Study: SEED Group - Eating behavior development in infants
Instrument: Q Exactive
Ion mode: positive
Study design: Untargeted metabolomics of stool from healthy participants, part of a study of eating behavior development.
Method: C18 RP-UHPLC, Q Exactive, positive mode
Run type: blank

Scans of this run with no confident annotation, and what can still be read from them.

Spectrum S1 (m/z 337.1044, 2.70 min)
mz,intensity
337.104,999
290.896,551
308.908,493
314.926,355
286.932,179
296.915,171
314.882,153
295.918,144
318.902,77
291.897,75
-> The ion is C18H18NaO5+. Another ion of the same compound would help confirm this. Much of the strong signal is not assigned to this ion.

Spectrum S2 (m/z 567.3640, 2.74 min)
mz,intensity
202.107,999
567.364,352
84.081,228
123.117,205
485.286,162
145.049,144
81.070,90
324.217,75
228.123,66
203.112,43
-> C30H51N2O8+; most likely C30H50N2O8 as [M+H]+. No structure assigned.
Peak formulas, by exact mass: 81.070 C6H9+ | 84.081 C5H10N+ | 123.117 C9H15+ | 145.049 C6H9O4+ | 202.107 C9H16NO4+ | 228.123 C11H18NO4+ | 324.217 C18H30NO4+ | 485.286 C24H41N2O8+ (C6H10 lost) | 567.364 precursor

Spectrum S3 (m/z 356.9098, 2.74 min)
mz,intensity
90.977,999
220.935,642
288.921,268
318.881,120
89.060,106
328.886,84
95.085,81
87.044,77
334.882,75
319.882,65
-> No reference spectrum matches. No confident formula. Small ions: 95.085 C7H11+, 89.060 C4H9O2+, 87.044 C4H7O2+.

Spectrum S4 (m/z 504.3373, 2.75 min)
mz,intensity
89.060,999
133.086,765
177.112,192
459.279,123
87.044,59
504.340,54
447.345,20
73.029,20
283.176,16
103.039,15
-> Tentatively CCOCCOCCOCCOCCOCCOCCOCCOCCOCCOCCO (C22H46O11, [M+NH4]+). Likely class: Organooxygen compounds.
Peak formulas, by exact mass: 87.044 C4H7O2+ | 89.060 C4H9O2+ | 133.086 C6H13O3+ | 177.112 C8H17O4+ | 459.279 C20H43O11+ (C2H7N lost) | 504.340 precursor
Candidates for C22H46O11 [M+NH4]+, with the chance of each: CCOCCOCCOCCOCCOCCOCCOCCOCCOCCOCCO 0.64 | OCCOCCOCCOCCOCCCCOCCOCCOCCOCCOCCO 0.03 | other 0.33

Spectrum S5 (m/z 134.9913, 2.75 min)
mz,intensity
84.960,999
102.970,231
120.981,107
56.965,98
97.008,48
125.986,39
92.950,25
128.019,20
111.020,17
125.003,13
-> Likely inorganic or metal-containing ion.

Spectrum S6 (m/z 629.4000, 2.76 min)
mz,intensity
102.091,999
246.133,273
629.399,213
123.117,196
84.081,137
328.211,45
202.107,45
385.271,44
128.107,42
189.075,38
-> Best ion formula, uncertain: C32H57N2O10+.
Peak formulas, by exact mass: 84.081 C5H10N+ | 102.091 C5H12NO+ | 123.117 C9H15+ | 128.107 C7H14NO+ | 202.107 C9H16NO4+ | 246.133 C11H20NO5+ | 328.211 C17H30NO5+ | 385.271 C20H37N2O5+ | 629.399 precursor
Candidates for C32H56N2O10 [M+H]+, with the chance of each: CC1(C)CC(OC(=O)CCC(=O)OCCOC(=O)CCC(=O)OC2CC(C)(C)N(CCO)C(C)(C)C2)CC(C)(C)N1CCO (in silico) 0.14 | other 0.86

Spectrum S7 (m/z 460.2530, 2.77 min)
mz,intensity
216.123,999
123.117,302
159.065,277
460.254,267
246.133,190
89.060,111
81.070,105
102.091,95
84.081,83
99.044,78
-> Best ion formula, uncertain: C22H38NO9+.
Peak formulas, by exact mass: 81.070 C6H9+ | 84.081 C5H10N+ | 89.060 C4H9O2+ | 99.044 C5H7O2+ | 102.091 C5H12NO+ | 123.117 C9H15+ | 159.065 C7H11O4+ | 216.123 C10H18NO4+ | 246.133 C11H20NO5+ | 460.254 precursor

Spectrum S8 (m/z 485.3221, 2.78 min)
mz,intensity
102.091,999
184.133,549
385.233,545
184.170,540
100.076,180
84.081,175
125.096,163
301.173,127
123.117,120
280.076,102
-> C25H45N2O7+; most likely C25H44N2O7 as [M+H]+. No structure assigned.
Peak formulas, by exact mass: 84.081 C5H10N+ | 100.076 C5H10NO+ | 102.091 C5H12NO+ | 123.117 C9H15+ | 125.096 C8H13O+ | 184.133 C10H18NO2+ | 184.170 C11H22NO+ | 385.233 C19H33N2O6+ (C6H12O lost)

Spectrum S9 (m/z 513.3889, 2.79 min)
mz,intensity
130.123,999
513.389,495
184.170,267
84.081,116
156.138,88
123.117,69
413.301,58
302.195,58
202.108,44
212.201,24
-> Tentatively CCCON1C(C)(C)CC(OC(=O)CCC(=O)OC2CC(C)(C)N(OCCC)C(C)(C)C2)CC1(C)C or a related isomer (C28H52N2O6, [M+H]+).
Peak formulas, by exact mass: 84.081 C5H10N+ | 123.117 C9H15+ | 130.123 C7H16NO+ | 156.138 C9H18NO+ | 184.170 C11H22NO+ | 202.108 C9H16NO4+ | 302.195 C15H28NO5+ | 413.301 C22H41N2O5+ (C6H12O lost) | 513.389 precursor

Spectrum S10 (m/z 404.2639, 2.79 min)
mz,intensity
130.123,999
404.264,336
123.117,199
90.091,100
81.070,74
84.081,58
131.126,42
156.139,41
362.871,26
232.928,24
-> Best ion formula, uncertain: C20H38NO7+.
Peak formulas, by exact mass: 81.070 C6H9+ | 84.081 C5H10N+ | 90.091 C4H12NO+ | 123.117 C9H15+ | 130.123 C7H16NO+ | 156.139 C9H18NO+ | 404.264 precursor

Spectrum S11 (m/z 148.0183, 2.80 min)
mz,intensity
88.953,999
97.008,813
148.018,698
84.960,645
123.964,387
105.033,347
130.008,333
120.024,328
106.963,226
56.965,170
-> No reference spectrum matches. No confident formula. Losses from the precursor: H2O to 130.008, CO to 120.024.

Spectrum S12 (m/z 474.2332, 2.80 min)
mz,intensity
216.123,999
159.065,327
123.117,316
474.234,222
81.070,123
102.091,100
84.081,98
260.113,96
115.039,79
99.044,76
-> Best ion formula, uncertain: C22H36NO10+.
Peak formulas, by exact mass: 81.070 C6H9+ | 84.081 C5H10N+ | 99.044 C5H7O2+ | 102.091 C5H12NO+ | 115.039 C5H7O3+ | 123.117 C9H15+ | 159.065 C7H11O4+ | 216.123 C10H18NO4+ | 260.113 C11H18NO6+ | 474.234 precursor

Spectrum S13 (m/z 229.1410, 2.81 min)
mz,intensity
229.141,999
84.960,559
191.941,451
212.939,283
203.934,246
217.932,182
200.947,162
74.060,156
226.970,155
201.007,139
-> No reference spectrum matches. No confident formula.

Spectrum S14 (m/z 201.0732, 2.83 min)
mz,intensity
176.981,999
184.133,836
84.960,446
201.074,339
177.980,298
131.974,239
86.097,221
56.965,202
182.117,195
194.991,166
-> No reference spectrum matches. No confident formula.

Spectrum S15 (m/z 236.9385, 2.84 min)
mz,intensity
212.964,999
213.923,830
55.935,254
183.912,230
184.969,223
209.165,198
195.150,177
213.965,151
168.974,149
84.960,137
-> Likely inorganic or metal-containing ion.

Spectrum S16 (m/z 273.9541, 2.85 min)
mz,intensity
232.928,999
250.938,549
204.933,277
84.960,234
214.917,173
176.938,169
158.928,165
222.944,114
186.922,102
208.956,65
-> Likely inorganic or metal-containing ion.

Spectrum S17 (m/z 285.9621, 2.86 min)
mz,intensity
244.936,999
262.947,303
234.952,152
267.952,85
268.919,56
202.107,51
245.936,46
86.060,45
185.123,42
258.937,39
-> Likely inorganic or metal-containing ion.

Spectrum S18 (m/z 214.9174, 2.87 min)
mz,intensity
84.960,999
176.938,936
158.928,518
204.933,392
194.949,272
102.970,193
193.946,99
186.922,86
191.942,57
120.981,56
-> Likely inorganic or metal-containing ion.

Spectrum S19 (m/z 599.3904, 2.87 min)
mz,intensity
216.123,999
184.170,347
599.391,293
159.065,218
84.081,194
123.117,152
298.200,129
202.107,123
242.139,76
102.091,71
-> Best ion formula, uncertain: C31H55N2O9+.
Peak formulas, by exact mass: 84.081 C5H10N+ | 102.091 C5H12NO+ | 123.117 C9H15+ | 159.065 C7H11O4+ | 184.170 C11H22NO+ | 202.107 C9H16NO4+ | 216.123 C10H18NO4+ | 242.139 C12H20NO4+ | 298.200 C16H28NO4+ | 599.391 precursor

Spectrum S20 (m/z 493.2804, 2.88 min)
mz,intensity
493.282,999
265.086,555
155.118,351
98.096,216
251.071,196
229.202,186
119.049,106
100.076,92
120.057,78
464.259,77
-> Tentatively O=C1C2c3cc(ccc3OC2c2ccc(O)cc2)C2CC(O)=NCCCN1CCCCNCCCN2 or a related isomer (C28H36N4O4, [M+H]+).
Peak formulas, by exact mass: 98.096 C6H12N+ | 100.076 C5H10NO+ | 119.049 C8H7O+ | 120.057 C8H8O+• | 155.118 C8H15N2O+ | 229.202 C11H25N4O+ | 251.071 C16H11O3+ | 265.086 C17H13O3+ | 493.282 precursor
Candidates for C28H36N4O4 [M+H]+, with the chance of each: O=C1C2c3cc(ccc3OC2c2ccc(O)cc2)C2CC(O)=NCCCN1CCCCNCCCN2 0.35 | O=C1CC2NCCCNCCCCN(CCCN1)C(=O)C=Cc1ccc(O)c(c1)Oc1ccc2cc1 0.12 | O=C1CC2NCCCNCCCCN(CCCN1)C(=O)C1c3c(cccc32)OC1c1ccc(O)cc1 0.11 | O=C1CC2NCCCCNCCCN(CCCN1)C(=O)C1c3cc2ccc3OC1c1ccc(O)cc1 0.06 | other 0.36

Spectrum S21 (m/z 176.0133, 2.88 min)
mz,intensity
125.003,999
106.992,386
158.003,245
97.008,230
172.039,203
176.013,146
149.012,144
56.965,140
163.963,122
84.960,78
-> Likely calcium adduct ion: CaC6H6N3O+.

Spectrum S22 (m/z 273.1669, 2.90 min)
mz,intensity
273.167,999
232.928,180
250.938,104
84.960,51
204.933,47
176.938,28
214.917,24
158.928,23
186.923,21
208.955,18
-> Likely inorganic or metal-containing ion.

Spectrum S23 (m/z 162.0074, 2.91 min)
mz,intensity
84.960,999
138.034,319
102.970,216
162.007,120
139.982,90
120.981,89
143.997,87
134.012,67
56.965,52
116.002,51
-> Likely metal adduct ion.

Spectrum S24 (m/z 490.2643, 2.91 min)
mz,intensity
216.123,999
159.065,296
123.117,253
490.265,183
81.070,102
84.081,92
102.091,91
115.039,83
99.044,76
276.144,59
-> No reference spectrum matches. Formula candidates: C23H40NO10+, score 0.84. If C23H40NO10+: fragments: 276.144 C12H22NO6+, 216.123 C10H18NO4+, 159.065 C7H11O4+, 123.117 C9H15+, 115.039 C5H7O3+, 99.044 C5H7O2+, 81.070 C6H9+.

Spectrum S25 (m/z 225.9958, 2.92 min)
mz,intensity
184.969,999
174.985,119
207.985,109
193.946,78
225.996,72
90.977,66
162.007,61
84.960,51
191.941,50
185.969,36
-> Likely inorganic or metal-containing ion.

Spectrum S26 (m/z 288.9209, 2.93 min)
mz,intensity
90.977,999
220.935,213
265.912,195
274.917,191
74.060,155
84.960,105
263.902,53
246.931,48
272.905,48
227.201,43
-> Likely inorganic or metal-containing ion.

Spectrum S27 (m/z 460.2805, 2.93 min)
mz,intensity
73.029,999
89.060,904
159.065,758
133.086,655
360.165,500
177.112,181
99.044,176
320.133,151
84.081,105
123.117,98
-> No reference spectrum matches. Formula candidates: C25H38N3O5+, score 0.24. Small ions: 123.117 C9H15+, 89.060 C4H9O2+, 84.081 C5H10N+, 73.029 C3H5O2+.

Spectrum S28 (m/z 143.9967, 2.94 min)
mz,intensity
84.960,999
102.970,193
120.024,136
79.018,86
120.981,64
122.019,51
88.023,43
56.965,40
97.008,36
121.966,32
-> Likely inorganic or metal-containing ion.

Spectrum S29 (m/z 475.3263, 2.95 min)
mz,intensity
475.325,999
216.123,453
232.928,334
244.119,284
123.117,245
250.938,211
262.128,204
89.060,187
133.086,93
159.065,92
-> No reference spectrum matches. No confident formula. Small ions: 133.086 C6H13O3+, 123.117 C9H15+, 89.060 C4H9O2+.

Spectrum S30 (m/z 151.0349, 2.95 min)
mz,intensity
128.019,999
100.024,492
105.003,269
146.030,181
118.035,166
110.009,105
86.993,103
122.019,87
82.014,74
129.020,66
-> Likely magnesium adduct ion: MgC5H7N2O2+. This scan alone may not settle the call.

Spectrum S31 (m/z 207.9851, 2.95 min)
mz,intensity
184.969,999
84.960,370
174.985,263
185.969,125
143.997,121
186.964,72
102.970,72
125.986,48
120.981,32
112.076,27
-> Likely inorganic or metal-containing ion.

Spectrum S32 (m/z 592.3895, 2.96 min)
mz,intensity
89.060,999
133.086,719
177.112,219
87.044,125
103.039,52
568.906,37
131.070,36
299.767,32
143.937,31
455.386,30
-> C26H58NO13+; most likely C26H54O13 as [M+NH4]+. No structure assigned.
Peak formulas, by exact mass: 87.044 C4H7O2+ | 89.060 C4H9O2+ | 103.039 C4H7O3+ | 133.086 C6H13O3+ | 177.112 C8H17O4+
Candidates for C26H54O13 [M+NH4]+, with the chance of each: CCOCCOCCOCCOCCOCCOCCOCCOCCOCCOCCOCCOCCO 0.43 | OCCOCCOCCOCCOCCOCCCCOCCOCCOCCOCCOCCOCCO 0.05 | other 0.52

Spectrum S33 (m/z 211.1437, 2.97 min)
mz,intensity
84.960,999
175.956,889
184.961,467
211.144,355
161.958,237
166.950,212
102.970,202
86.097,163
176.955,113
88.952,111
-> Best ion formula, uncertain: C11H19N2O2+. Another ion of the same compound would help confirm this. Much of the strong signal is not assigned to this ion.

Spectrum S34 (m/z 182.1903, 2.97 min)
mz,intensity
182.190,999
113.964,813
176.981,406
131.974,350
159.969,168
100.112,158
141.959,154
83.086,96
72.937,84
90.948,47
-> Best ion formula, uncertain: C12H24N+. Much of the strong signal is not assigned to this ion.
